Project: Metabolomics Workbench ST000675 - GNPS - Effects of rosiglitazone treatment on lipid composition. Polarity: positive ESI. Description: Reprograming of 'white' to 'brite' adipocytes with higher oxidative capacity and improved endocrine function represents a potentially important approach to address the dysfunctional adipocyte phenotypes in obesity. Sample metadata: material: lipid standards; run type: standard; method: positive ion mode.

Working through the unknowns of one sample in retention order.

spec = Spectrum(title=1, precursor_mz=490.3855, rt_s=146, data=[(490.3882, 100, "C30H52NO4+ precursor"), (100.1133, 53, "C6H14N+"), (55.0551, 5, "C4H7+"), (83.0857, 5, "C6H11+")])
Annotation: Tentative composition C30H52NO4+. Confidence 0.87.

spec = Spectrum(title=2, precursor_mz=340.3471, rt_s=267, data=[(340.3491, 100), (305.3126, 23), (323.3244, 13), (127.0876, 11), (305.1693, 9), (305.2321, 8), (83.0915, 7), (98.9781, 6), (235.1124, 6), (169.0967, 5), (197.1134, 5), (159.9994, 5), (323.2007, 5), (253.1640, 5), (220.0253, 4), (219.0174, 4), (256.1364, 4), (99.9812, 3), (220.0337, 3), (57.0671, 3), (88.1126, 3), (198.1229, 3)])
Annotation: Losses from the precursor: H2O + NH3 to 305.3126. Low-mass fragments fit 88.1126 C5H14N+. Formula: undetermined. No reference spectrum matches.

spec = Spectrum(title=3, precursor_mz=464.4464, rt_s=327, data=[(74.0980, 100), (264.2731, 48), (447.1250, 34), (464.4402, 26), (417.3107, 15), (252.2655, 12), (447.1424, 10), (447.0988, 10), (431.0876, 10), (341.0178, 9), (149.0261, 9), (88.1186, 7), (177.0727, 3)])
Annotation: Tentative composition C30H58NO2+. Another ion of the same compound would help confirm this.

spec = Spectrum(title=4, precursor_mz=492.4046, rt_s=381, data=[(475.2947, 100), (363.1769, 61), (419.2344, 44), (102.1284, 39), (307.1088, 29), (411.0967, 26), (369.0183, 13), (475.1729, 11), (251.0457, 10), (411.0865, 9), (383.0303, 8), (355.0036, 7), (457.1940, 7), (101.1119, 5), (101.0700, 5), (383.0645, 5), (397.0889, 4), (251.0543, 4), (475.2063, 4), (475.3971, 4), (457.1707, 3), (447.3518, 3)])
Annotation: Low-mass fragments fit 102.1284 C6H16N+, 101.0700 C4H9N2O+. Formula: undetermined. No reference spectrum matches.

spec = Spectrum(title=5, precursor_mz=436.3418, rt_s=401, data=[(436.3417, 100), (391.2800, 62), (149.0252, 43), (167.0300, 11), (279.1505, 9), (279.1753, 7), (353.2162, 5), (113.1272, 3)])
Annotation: Ion formula C26H46NO4+; adduct and structure open. A better scan would help confirm this.

spec = Spectrum(title=6, precursor_mz=313.1429, rt_s=403, data=[(149.0241, 100, "C8H5O3+"), (91.0560, 82, "C7H7+"), (313.1475, 20, "C19H21O4+ precursor"), (205.0861, 7, "C12H13O3+")])
Annotation: [M+H]+ of C19H20O4; probably Benzyl butyl phthalate, CCCCOC(=O)c1ccccc1C(=O)OCc1ccccc1 or a near isomer. Confidence 0.81.
Structure candidates for C19H20O4 [M+H]+, most likely first: 45% Benzyl butyl phthalate, CCCCOC(=O)c1ccccc1C(=O)OCc1ccccc1; 55% none of these

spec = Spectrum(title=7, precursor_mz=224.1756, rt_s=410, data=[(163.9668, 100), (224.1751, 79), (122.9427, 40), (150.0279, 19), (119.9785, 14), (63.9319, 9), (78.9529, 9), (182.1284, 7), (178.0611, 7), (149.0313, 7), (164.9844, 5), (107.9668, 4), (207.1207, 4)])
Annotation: Reads as inorganic or metal-containing ion. Confidence 0.80.

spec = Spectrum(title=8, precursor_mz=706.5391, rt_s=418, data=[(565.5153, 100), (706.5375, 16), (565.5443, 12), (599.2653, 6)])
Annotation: C38H77NO8P+; most likely C38H76NO8P as [M+H]+. No structure assigned. Confidence 0.81.

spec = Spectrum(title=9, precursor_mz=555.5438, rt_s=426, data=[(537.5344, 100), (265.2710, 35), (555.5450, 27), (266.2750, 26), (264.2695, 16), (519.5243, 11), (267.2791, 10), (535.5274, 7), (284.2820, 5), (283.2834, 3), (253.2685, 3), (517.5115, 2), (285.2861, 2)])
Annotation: Losses from the precursor: H2O to 537.5344, 2 H2O to 519.5243. Formula: undetermined. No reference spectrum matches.

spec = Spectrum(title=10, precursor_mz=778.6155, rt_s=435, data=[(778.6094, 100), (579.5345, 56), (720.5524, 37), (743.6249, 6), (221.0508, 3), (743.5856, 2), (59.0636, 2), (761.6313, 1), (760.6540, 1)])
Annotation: Tentative composition C44H86NNaO6P+. Another ion of the same compound would help confirm this.

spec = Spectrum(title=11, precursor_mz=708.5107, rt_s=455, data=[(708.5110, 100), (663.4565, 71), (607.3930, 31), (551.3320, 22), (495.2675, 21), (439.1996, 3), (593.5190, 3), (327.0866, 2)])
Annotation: Losses from the precursor: C2H7N to 663.4565. Ranked ion formulas (unconfirmed): C37H75NO9P+, score 0.10. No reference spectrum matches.

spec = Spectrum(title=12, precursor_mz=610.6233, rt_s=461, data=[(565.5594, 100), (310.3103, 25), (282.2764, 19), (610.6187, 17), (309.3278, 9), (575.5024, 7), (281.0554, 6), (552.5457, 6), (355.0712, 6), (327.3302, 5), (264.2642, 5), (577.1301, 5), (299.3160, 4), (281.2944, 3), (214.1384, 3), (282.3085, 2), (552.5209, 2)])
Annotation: Ranked ion formulas (unconfirmed): C38H80N3O2+, score 0.12. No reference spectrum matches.

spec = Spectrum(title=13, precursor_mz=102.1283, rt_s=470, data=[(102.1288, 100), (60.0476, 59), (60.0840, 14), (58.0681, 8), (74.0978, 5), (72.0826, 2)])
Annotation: Tentative composition C6H16N+.

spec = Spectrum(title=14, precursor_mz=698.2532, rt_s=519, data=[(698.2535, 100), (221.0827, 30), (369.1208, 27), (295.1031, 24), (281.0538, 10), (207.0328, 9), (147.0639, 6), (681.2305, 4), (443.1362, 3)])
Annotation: Reads as siloxane background ion. Confidence 0.95.

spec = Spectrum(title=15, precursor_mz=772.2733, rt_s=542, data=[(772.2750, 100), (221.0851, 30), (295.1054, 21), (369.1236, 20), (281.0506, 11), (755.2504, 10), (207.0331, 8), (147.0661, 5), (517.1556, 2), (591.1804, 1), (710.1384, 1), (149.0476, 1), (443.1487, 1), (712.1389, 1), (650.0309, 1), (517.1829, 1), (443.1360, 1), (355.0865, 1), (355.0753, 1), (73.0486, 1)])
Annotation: Reads as siloxane background ion. Confidence 0.95.

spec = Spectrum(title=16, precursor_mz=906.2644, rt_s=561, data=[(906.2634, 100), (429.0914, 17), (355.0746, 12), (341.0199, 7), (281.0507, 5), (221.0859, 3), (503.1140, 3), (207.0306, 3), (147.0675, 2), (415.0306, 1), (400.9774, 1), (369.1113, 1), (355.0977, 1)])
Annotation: Reads as siloxane background ion. Confidence 0.95.

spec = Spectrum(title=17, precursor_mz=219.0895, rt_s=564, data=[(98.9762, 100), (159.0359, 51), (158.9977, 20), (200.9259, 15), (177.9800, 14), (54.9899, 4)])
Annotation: Reads as metal adduct ion. Confidence 0.71.

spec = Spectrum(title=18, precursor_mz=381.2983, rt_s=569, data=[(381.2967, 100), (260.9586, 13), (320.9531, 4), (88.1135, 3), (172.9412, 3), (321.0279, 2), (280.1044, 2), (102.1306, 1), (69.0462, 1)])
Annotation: Low-mass fragments fit 88.1135 C5H14N+, 69.0462 C3H5N2+. Formula: undetermined. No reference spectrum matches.

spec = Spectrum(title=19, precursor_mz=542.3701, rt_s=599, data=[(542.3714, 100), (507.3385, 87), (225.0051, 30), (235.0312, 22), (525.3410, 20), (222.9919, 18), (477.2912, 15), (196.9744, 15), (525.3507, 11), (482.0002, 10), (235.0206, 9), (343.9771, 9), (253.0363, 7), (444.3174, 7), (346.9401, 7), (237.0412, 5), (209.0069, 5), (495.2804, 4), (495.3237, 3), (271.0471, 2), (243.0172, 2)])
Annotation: Losses from the precursor: H2O + NH3 to 507.3385. Ranked ion formulas (unconfirmed): C26H56NO8S+, score 0.09. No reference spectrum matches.

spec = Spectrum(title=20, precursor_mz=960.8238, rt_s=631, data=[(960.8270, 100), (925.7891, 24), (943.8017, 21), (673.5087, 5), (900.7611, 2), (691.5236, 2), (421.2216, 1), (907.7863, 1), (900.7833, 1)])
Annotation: Losses from the precursor: NH3 to 943.8017, H2O + NH3 to 925.7891. Formula: undetermined. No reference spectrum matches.

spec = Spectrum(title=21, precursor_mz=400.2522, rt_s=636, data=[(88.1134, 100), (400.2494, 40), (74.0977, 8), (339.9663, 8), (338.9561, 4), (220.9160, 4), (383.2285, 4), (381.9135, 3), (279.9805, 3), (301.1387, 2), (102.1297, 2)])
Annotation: Low-mass fragments fit 88.1134 C5H14N+, 74.0977 C4H12N+. Ranked ion formulas (unconfirmed): C21H38NO4S+, score 0.49. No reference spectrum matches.

spec = Spectrum(title=22, precursor_mz=548.4988, rt_s=672, data=[(475.4155, 100, "C31H55O3+ loss of C4H11N"), (419.3531, 83, "C27H47O3+"), (548.5026, 76, "C35H66NO3+ precursor"), (149.0595, 43, "C9H9O2+"), (167.0703, 22, "C9H11O3+"), (107.0503, 21, "C7H7O+"), (531.4821, 17, "C35H63O3+ loss of NH3"), (163.1113, 7, "C11H15O+"), (531.4124, 7), (205.1252, 3), (489.2531, 3), (88.1136, 3)])
Annotation: [M+NH4]+ of C35H62O3; probably Irganox 1076, CCCCCCCCCCCCCCCCCCOC(=O)CCc1cc(C(C)(C)C)c(O)c(C(C)(C)C)c1 or a near isomer. Confidence 0.87.
Structure candidates for C35H62O3 [M+NH4]+, most likely first: 39% Irganox 1076, CCCCCCCCCCCCCCCCCCOC(=O)CCc1cc(C(C)(C)C)c(O)c(C(C)(C)C)c1; 3% octadecyl 3-(2,3-ditert-butyl-4-hydroxyphenyl)propanoate, CCCCCCCCCCCCCCCCCCOC(=O)CCc1ccc(O)c(C(C)(C)C)c1C(C)(C)C; 58% none of these
